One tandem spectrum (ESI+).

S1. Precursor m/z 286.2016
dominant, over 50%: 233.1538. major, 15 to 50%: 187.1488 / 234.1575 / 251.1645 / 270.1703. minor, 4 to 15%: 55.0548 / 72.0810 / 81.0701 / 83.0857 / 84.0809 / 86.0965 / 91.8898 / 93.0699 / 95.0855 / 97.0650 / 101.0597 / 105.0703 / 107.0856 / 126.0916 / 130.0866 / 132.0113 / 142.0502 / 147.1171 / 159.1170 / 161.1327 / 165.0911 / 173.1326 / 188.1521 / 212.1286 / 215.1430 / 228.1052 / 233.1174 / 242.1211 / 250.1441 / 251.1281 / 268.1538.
Best ion formula, uncertain: C15H28NO4+. RT 2.9 min.
Peak formulas, by exact mass: 270.1703: C14H24NO4+ (CH4 lost) | 251.1645: C15H23O3+ (H2O + NH3 lost) | 233.1538: C15H21O2+ (2 H2O + NH3 lost) | 215.1430: C15H19O+ (H9NO3 lost) | 212.1286: C11H18NO3+ (C4H10O lost) | 187.1488: C14H19+ (CH9NO4 lost) | 173.1326: C13H17+ | 161.1327: C12H17+ | 159.1170: C12H15+ | 147.1171: C11H15+ | 107.0856: C8H11+ | 105.0703: C8H9+ | 101.0597: C5H9O2+ | 97.0650: C6H9O+ | 95.0855: C7H11+ | 93.0699: C7H9+ | 83.0857: C6H11+ | 81.0701: C6H9+ | 55.0548: C4H7+

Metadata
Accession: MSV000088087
